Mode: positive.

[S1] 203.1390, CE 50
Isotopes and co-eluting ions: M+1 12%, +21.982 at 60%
86.0965:100[C5H12N+] 84.0446:69[C4H6NO+] 130.0490:42[C5H8NO3+ loss of C4H11N] 56.0493:33[C3H6N+]
Assignment: Ion C9H19N2O3+, likely [M+H]+ of C9H18N2O3; structure open. RT 12.9 min.

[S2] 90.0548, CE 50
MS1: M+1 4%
44.0494:100[C2H6N+ loss of CH2O2] 90.0551:6[C3H8NO2+ (precursor)] 47.9694:2 65.1552:2
Assignment: Ion C3H8NO2+, likely [M+H]+ of C3H7NO2; structure open. A better scan would help confirm this. RT 13.0 min.
Structure candidates for C3H7NO2 [M+H]+, most likely first: Alanine, CC(N)C(=O)O (0.31); something else (0.69)

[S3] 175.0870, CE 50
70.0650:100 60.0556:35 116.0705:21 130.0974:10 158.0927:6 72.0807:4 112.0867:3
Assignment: No annotation. The spectrum may be mixed. RT 13.0 min.

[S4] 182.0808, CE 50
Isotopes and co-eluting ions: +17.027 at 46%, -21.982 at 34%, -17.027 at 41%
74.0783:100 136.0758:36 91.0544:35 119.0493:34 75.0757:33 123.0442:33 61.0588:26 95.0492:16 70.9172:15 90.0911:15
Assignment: Likely Tyrosine, NC(Cc1ccc(O)cc1)C(=O)O (C9H11NO3, [M+H]+). Some main peaks are unassigned, so the spectrum may be mixed. RT 13.0 min.

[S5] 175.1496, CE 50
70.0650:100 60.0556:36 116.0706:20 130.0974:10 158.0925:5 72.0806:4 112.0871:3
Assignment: No confident match or formula. The spectrum may be mixed. RT 13.0 min.

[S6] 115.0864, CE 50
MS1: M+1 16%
70.0650:100[C4H8N+ loss of CH3NO] 115.0863:11[C5H11N2O+ (precursor)] 97.0757:3 101.9934:2
Assignment: The ion is C5H11N2O+. Likely class: Carboxylic acids and derivatives. RT 13.0 min.
Structure candidates, most likely first: Ornithine, NCCCC(N)C(=O)O as [M+H-H2O]+ (0.30); prolinamide, NC(=O)C1CCCN1 as [M+H]+ (0.09); 3-aminopiperidin-2-one, NC1CCCNC1=O as [M+H]+ (0.04); something else (0.57)

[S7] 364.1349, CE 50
84.0443:100[C4H6NO+] 60.0443:87[C2H6NO+] 189.0872:75[C7H13N2O4+] 102.0549:54[C4H8NO2+] 126.0555:51[C6H8NO2+] 130.0497:42[C5H8NO3+] 148.0603:35[C5H10NO4+] 154.0496:26[C7H8NO3+] 151.9289:24 73.9793:21
Assignment: Tentatively Ser-Glu-Glu, NC(CO)C(=O)NC(CCC(=O)O)C(=O)NC(CCC(=O)O)C(=O)O or a related isomer (C13H21N3O9, [M+H]+). RT 13.0 min.
Structure candidates for C13H21N3O9 [M+H]+, most likely first: Ser-Glu-Glu, NC(CO)C(=O)NC(CCC(=O)O)C(=O)NC(CCC(=O)O)C(=O)O (0.62); something else (0.38)

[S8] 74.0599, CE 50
74.0600:100[C3H8NO+ (precursor)] 56.0493:91[C3H6N+ loss of H2O] 57.0336:36[C3H5O+ loss of NH3] 56.3754:9
Assignment: Ion C3H8NO+, likely [M+H]+ of C3H7NO; structure open. RT 13.0 min.
Structure candidates for C3H7NO [M+H]+, most likely first: Aminoacetone, CC(=O)CN (0.39); Propanamide, CCC(N)=O (0.09); 2-aminoprop-2-en-1-ol, C=C(N)CO (0.03); something else (0.49)

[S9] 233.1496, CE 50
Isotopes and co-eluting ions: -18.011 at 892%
74.0601:100[C3H8NO+] 86.0965:50[C5H12N+] 228.4074:32 68.7294:27 203.2501:24 152.2147:23 51.2828:22 151.3728:21
Assignment: Ion C10H21N2O4+, likely [M+H]+ of C10H20N2O4; structure open. Likely class: Carboxylic acids and derivatives. RT 13.0 min.
Structure candidates for C10H20N2O4 [M+H]+, most likely first: 2-[(3-amino-2-hydroxybutanoyl)amino]-4-methylpentanoic acid, CC(C)CC(NC(=O)C(O)C(C)N)C(=O)O (0.07); Threonylleucine, CC(C)CC(NC(=O)C(N)C(C)O)C(=O)O (0.04); something else (0.89)

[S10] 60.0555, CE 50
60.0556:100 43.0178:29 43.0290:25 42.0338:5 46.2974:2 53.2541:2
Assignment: The ion is CH6N3+. May be an in-source fragment. RT 13.0 min.

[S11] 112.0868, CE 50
70.0651:100[C4H8N+ loss of CH2N2] 112.0869:63[C5H10N3+ (precursor)] 95.0605:39[C5H7N2+ loss of NH3] 48.9218:17 84.0802:13
Assignment: Ion C5H10N3+, likely [M+H]+ of C5H9N3; structure open. RT 13.0 min.

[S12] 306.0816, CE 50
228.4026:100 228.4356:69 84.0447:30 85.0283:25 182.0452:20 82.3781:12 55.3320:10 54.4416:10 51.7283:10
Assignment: Ion C11H16NO9+, likely [M+H]+ of C11H15NO9; structure open. Some main peaks are unassigned, so the spectrum may be mixed. RT 13.0 min.

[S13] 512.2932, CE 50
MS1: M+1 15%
70.0651:100[C4H8N+] 84.0808:53[C5H10N+] 338.1831:52 191.9699:48 280.1282:47[C13H18N3O4+] 67.9891:44[C3O2+•]
Assignment: Ion formula probably C21H38N9O6+. A better scan would help confirm this. RT 13.0 min.

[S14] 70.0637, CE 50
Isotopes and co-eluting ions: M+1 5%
70.0650:100[C4H8N+ (precursor)] 68.0493:1 43.0541:1[C3H7+ loss of HCN] 41.0385:1[C3H5+ loss of CH3N]
Assignment: Ion formula probably C4H8N+. RT 13.0 min.

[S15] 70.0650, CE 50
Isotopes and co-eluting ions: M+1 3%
70.0651:100[C4H8N+ (precursor)] 43.0541:1[C3H7+ loss of HCN] 68.0494:1 41.0385:1[C3H5+ loss of CH3N]
Assignment: The ion is C4H8N+. RT 13.0 min.

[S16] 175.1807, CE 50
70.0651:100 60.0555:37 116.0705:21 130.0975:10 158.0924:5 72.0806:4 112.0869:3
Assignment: No confident match or formula. The spectrum may be mixed. RT 13.0 min.

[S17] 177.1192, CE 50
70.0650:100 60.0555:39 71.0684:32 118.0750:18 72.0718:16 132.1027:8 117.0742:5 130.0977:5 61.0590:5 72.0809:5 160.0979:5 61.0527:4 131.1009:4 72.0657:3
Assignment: No confident match or formula. The spectrum may be mixed. RT 13.0 min.

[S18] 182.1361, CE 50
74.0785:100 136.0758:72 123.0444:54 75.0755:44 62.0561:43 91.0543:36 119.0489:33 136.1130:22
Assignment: Not annotated. The spectrum may be mixed. RT 13.0 min.

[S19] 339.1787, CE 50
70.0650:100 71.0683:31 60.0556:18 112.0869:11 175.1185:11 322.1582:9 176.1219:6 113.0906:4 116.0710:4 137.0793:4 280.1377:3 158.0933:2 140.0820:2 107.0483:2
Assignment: Fragments with one fitting formula: 112.0869 C5H10N3+, 70.0650 C4H8N+. The spectrum may be mixed. RT 13.0 min.

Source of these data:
Source: Escherichia coli
MS platform: Thermo Orbitrap Exploris 240
Dose: 4x MIC
Time: 4 h
Material: culture supernatant
Strain: clinical isolate
Dataset: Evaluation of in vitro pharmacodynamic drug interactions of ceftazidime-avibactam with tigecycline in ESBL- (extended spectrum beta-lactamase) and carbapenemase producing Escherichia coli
